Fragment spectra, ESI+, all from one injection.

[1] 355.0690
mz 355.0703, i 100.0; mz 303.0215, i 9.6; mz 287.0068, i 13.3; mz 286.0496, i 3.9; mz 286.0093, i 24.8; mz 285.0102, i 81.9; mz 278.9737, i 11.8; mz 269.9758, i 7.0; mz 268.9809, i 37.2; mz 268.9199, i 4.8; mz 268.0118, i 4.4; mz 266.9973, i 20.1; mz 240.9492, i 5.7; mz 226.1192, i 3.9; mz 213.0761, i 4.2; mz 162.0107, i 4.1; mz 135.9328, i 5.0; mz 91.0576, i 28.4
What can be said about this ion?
Likely siloxane background ion. RT = 544 s

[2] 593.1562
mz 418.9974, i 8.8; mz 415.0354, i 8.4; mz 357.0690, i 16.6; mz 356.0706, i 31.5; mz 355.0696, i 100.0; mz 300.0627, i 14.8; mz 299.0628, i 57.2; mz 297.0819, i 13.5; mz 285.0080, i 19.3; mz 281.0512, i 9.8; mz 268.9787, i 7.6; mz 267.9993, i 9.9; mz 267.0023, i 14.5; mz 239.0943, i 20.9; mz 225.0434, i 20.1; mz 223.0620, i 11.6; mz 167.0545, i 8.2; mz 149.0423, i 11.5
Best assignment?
Likely siloxane background ion. RT = 540 s

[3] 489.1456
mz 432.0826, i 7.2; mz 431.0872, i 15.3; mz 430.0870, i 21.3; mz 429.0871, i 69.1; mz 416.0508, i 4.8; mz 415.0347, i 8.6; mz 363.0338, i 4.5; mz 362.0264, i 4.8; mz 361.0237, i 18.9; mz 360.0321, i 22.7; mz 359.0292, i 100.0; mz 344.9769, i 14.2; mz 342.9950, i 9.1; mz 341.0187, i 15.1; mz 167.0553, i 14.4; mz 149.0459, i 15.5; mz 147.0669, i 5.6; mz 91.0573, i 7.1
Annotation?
Likely siloxane background ion. RT = 551 s

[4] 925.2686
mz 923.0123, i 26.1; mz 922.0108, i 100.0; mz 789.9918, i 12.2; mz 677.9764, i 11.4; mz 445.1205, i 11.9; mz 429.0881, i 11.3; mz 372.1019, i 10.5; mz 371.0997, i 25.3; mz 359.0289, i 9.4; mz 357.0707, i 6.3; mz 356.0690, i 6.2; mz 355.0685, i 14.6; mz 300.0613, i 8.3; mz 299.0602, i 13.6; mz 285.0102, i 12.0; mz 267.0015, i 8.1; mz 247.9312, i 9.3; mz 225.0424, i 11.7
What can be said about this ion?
Likely siloxane background ion. A better scan would help confirm this. RT = 560 s

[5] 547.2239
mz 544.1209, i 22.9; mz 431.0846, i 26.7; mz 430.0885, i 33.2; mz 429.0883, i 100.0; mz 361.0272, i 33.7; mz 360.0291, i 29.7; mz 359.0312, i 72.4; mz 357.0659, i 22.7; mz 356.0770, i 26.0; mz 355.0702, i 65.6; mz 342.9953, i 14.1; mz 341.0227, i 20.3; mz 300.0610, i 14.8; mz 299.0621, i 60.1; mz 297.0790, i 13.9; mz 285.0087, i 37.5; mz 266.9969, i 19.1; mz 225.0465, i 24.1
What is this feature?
Likely siloxane background ion. RT = 545 s

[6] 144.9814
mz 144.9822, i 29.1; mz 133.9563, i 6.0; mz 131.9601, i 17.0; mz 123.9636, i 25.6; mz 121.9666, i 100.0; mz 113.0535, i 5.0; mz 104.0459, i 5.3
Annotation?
Likely inorganic or metal-containing ion. RT = 533 s

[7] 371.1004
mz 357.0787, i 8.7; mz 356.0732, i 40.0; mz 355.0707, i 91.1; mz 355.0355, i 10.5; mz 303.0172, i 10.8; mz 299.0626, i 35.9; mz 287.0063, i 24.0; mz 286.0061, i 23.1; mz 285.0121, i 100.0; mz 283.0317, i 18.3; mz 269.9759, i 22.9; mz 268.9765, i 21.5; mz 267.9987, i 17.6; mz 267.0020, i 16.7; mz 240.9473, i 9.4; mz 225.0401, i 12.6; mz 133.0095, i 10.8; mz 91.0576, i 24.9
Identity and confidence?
Likely siloxane background ion. RT = 556 s

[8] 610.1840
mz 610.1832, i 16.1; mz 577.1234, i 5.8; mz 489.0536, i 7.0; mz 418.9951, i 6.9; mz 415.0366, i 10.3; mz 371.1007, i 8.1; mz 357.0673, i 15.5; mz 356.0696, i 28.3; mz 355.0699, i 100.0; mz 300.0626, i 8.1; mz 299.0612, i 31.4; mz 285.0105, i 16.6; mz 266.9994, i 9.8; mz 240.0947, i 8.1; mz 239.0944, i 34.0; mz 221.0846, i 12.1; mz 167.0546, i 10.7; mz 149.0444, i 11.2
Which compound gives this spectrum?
Likely siloxane background ion. RT = 562 s

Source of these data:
Instrument: maXis
Study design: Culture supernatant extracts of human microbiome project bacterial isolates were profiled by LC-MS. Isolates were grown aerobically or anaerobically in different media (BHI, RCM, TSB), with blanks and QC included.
Run type: blank
Method: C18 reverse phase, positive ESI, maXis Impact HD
Data set: HMP cultures full set
